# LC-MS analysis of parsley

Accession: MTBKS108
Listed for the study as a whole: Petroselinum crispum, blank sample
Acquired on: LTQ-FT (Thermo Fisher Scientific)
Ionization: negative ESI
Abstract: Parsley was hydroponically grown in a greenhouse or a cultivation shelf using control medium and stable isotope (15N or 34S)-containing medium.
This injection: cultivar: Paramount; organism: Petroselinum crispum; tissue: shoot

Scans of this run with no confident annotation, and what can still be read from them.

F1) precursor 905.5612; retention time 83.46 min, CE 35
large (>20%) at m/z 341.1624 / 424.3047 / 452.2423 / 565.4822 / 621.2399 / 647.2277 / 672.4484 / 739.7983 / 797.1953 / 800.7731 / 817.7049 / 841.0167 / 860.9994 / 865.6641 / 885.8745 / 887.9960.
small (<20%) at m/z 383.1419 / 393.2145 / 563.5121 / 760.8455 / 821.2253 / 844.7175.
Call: Best ion formula, uncertain: C42H87N2O14P2-. This ion alone may not settle the call. Some main peaks are unassigned, so the spectrum may be mixed.

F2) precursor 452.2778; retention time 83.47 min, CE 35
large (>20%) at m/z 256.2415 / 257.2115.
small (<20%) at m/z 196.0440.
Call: Tentatively the lipid LPE 16:0 (C21H44NO7P, [M-H]-). This scan alone may not settle the call. Estimated probability 0.52.
Peaks: m/z 257.2115 C15H29O3- (C6H14NO4P lost)

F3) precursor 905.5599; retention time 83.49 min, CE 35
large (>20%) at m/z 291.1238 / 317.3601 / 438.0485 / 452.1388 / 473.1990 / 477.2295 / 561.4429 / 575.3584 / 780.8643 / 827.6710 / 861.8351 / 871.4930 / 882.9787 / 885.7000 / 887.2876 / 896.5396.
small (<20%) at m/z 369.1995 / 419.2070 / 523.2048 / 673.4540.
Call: Best ion formula, uncertain: C42H87N2O14P2-. This ion alone may not settle the call.

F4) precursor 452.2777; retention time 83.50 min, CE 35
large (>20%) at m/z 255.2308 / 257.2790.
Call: Best ion formula, uncertain: C21H43NO7P-.

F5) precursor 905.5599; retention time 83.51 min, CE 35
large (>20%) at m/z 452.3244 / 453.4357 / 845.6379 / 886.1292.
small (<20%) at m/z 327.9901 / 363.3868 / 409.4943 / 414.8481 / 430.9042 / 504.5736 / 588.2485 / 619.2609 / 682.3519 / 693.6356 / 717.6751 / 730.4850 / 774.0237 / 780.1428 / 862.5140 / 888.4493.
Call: Best ion formula, uncertain: C42H87N2O14P2-. This ion alone may not settle the call. Estimated probability 0.56.
Peaks: m/z 452.3244 C22H46NO8-

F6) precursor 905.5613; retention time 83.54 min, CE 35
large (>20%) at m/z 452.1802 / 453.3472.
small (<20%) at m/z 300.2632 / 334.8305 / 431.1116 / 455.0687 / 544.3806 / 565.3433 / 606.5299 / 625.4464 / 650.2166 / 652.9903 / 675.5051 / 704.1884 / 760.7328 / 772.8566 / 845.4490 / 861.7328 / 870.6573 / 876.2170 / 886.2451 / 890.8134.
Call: Tentatively the lipid LPE 16:0 (C21H44NO7P, [2M-H]-). This ion alone may not settle the call. Estimated probability 0.55.
Peaks: m/z 606.5299 C34H72NO7-; m/z 565.3433 C28H55O7P2-

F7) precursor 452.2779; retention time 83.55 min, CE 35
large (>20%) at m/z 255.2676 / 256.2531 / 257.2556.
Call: Best ion formula, uncertain: C21H43NO7P-. This scan alone may not settle the call.

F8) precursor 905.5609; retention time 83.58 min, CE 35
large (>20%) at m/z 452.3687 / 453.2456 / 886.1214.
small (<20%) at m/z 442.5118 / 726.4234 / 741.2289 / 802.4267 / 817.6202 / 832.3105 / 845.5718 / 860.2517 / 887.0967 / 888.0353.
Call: Tentatively the lipid LPE 16:0 (C21H44NO7P, [2M-H]-). This ion alone may not settle the call. Estimated probability 0.54.

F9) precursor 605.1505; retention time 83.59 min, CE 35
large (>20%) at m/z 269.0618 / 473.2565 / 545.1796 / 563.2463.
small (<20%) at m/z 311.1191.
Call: Best ion formula, uncertain: C28H29O15-. Some main peaks are unassigned, so the spectrum may be mixed.

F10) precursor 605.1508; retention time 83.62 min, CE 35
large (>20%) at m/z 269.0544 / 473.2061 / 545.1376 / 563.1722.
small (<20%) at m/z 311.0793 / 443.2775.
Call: Composition C28H29O15-; not identified further. This scan alone may not settle the call. Some main peaks are unassigned, so the spectrum may be mixed.

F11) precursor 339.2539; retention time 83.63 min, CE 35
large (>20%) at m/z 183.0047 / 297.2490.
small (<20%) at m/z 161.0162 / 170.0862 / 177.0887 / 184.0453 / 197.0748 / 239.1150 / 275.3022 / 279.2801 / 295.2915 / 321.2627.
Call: Best ion formula, uncertain: C20H35O4-. This scan alone may not settle the call. Some main peaks are unassigned, so the spectrum may be mixed. The spectrum may be mixed.

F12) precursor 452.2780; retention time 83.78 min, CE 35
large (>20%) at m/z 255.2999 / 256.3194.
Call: Best ion formula, uncertain: C21H43NO7P-. Some main peaks are unassigned, so the spectrum may be mixed.

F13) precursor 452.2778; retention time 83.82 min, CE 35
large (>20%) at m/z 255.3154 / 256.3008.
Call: Best ion formula, uncertain: C21H43NO7P-. This scan alone may not settle the call.

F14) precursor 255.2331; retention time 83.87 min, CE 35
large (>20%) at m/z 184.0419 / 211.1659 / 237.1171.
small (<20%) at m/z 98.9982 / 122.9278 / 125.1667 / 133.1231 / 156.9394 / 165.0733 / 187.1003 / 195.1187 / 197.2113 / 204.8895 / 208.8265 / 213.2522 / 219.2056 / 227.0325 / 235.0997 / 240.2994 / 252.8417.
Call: Best ion formula, uncertain: C16H31O2-. Some main peaks are unassigned, so the spectrum may be mixed.

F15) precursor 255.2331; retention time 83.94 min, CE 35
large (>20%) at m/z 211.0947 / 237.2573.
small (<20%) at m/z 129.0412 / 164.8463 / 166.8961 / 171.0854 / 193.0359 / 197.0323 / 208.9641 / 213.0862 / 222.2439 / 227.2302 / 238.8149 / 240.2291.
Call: Best ion formula, uncertain: C16H31O2-. Some main peaks are unassigned, so the spectrum may be mixed.

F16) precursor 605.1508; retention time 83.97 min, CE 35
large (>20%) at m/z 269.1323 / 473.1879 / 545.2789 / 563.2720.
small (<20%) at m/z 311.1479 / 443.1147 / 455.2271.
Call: Best ion formula, uncertain: C28H29O15-. This scan alone may not settle the call. Some main peaks are unassigned, so the spectrum may be mixed.

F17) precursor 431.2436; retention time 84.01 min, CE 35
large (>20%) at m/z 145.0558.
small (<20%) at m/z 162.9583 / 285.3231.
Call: Best ion formula, uncertain: C25H35O6-. Some main peaks are unassigned, so the spectrum may be mixed.

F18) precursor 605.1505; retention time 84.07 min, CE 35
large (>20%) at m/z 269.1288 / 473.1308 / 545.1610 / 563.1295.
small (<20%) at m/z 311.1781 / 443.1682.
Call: Best ion formula, uncertain: C28H29O15-. This scan alone may not settle the call. Some main peaks are unassigned, so the spectrum may be mixed.

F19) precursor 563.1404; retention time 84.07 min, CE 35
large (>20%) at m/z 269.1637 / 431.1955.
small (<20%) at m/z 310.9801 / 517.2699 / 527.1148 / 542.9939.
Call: Composition C26H27O14-; not identified further. This scan alone may not settle the call. Some main peaks are unassigned, so the spectrum may be mixed.

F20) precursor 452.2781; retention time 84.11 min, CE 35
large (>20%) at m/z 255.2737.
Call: Best ion formula, uncertain: C21H43NO7P-. This scan alone may not settle the call.

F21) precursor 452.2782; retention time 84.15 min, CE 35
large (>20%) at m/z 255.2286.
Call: Best ion formula, uncertain: C21H43NO7P-. This scan alone may not settle the call.

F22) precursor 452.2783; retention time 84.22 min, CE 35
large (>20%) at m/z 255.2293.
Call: Tentatively the lipid LPE 16:0 (C21H44NO7P, [M-H]-).
